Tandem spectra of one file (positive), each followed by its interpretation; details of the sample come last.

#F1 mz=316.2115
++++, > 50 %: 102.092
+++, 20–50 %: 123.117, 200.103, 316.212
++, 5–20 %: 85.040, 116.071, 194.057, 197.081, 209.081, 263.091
C16H30NO5+; most likely C16H29NO5 as [M+H]+. No structure assigned. Retention time: 1.7 min.
Ranked candidates for C16H29NO5 [M+H]+: COC(=O)CCC(=O)OCCN1C(C)(C)CC(O)CC1(C)C 0.13; other 0.87

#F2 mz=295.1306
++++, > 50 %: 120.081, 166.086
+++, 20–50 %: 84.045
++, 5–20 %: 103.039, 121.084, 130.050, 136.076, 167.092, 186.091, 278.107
Small ions: 120.081 C8H10N+, 103.039 C4H7O3+, 84.045 C4H6NO+. Possible markers: 120.081 (phenylalanine immonium), 84.045 (glutamate or glutamine fragment). Ranked ion formulas (unconfirmed): C11H23N2O5S+ (78% of fragment height). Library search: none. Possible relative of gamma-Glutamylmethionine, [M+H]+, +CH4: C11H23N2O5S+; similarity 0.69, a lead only. Retention time: 1.6 min.

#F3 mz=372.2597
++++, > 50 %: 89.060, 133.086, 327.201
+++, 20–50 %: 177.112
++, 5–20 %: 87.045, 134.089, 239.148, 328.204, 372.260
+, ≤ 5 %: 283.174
Mass differences fit C2H7N to 327.201. Main product ions: 327.201 C14H31O8+, 177.112 C8H17O4+, 133.086 C6H13O3+, 89.060 C4H9O2+. C16H38NO8+; most likely C16H34O8 as [M+NH4]+. No structure assigned. Retention time: 1.6 min.
Ranked candidates for C16H34O8 [M+NH4]+: CCOCCOCCOCCOCCOCCOCCOCCO 0.30; CCC(O)COCCOCCOCCOCCOCCOCCO 0.05; other 0.65

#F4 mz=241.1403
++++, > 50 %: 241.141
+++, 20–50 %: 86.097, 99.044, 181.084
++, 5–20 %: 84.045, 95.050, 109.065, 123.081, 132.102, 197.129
Small ions: 132.102 C6H14NO2+. No confident formula. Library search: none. Retention time: 1.7 min.

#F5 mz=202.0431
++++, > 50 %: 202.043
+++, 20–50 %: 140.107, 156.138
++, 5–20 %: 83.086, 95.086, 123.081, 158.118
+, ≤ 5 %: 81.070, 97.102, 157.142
No confident formula. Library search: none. Retention time: 1.7 min.

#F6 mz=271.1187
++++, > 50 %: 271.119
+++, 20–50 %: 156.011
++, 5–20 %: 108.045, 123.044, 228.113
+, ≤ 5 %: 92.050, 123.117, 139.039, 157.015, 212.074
Mass differences fit HNCO to 228.113. Small ions: 123.044 C7H7O2+, 108.045 C6H6NO+, 92.050 C6H6N+. No confident formula. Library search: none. Retention time: 1.7 min.

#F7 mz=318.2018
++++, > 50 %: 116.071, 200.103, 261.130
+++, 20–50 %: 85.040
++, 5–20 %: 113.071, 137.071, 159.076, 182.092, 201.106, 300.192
Mass differences fit H2O to 300.192. Main product ions: 200.103 C8H14N3O3+, 159.076 C6H11N2O3+, 116.071 C5H10NO2+, 85.040 C3H5N2O+. Tentative composition C14H28N3O5+. Retention time: 1.6 min.

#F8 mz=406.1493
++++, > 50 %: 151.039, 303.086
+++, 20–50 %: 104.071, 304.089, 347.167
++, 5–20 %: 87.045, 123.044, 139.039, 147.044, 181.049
C20H24NO8+; most likely C20H23NO8 as [M+H]+. No structure assigned. Retention time: 1.6 min.
Ranked candidates for C20H23NO8 [M+H]+: O=C(O)CCCNCc1c(O)cc(O)c2c1OC(c1ccc(O)c(O)c1)C(O)C2 (in silico) 0.14; other 0.86

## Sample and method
Listed for the study as a whole: Homo sapiens, environmental samples
Mass spectrometer: Orbitrap (Q-Exactive)
Study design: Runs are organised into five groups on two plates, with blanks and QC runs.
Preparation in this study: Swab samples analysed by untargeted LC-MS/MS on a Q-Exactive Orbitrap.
Material: swab
